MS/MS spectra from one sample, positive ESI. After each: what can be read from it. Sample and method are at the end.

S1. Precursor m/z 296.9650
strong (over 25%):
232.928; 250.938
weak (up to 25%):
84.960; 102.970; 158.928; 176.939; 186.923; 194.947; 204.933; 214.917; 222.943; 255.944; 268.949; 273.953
Reads as inorganic or metal-containing ion. Elutes at 0.6 min.

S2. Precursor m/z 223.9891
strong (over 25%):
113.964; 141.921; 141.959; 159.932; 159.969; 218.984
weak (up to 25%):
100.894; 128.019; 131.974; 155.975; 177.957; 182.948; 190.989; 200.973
Reads as inorganic or metal-containing ion. Elutes at 0.6 min.

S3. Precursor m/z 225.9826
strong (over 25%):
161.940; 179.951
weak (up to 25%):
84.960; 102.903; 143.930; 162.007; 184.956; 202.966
Reads as inorganic or metal-containing ion. Elutes at 0.7 min.

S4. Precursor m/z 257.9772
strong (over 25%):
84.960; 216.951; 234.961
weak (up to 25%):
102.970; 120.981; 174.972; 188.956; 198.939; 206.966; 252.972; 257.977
Reads as inorganic or metal-containing ion. Elutes at 0.6 min.

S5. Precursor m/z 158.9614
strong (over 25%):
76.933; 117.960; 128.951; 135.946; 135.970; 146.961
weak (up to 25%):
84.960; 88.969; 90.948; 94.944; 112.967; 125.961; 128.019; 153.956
Reads as inorganic or metal-containing ion. Elutes at 0.5 min.

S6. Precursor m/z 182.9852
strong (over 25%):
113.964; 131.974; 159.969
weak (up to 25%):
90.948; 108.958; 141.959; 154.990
Reads as inorganic or metal-containing ion. Elutes at 0.5 min.

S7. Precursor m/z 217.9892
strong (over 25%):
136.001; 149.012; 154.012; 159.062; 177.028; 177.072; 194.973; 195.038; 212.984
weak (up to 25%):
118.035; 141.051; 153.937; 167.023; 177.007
Reads as inorganic or metal-containing ion. This scan alone may not settle the call. Elutes at 0.7 min.

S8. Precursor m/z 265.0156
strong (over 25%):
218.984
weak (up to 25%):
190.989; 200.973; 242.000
Reads as metal adduct ion. Elutes at 0.6 min.

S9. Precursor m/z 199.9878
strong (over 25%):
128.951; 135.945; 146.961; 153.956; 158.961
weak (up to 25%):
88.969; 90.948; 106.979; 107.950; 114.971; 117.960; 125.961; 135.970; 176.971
Reads as inorganic or metal-containing ion. Elutes at 0.5 min.

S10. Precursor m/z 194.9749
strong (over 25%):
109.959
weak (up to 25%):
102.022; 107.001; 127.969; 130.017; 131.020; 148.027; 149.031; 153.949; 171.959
Reads as inorganic or metal-containing ion. Elutes at 0.6 min.

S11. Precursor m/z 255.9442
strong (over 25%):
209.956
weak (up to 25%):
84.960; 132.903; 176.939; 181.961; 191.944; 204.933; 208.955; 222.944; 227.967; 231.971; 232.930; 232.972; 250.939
Reads as inorganic or metal-containing ion. Elutes at 0.6 min.

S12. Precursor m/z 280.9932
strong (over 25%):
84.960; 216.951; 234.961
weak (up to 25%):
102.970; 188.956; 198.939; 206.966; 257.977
Reads as inorganic or metal-containing ion. Elutes at 0.6 min.

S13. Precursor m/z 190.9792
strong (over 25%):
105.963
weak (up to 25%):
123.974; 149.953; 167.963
Reads as inorganic or metal-containing ion. Elutes at 0.6 min.

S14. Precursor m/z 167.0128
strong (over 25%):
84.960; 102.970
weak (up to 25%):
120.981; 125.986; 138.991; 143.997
Reads as inorganic or metal-containing ion. Elutes at 0.5 min.

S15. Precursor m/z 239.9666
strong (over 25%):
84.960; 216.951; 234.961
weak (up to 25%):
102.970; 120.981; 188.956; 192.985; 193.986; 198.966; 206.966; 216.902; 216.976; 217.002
Reads as inorganic or metal-containing ion. Elutes at 0.6 min.

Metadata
Source given for the study: environmental samples
Mass spectrometer: Q Exactive
Sample: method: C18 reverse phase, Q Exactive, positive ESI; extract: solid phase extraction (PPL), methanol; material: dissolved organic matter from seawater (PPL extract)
Title: Lab ETNP 2017 and 2018
Tags: DOM, marine metabolomes
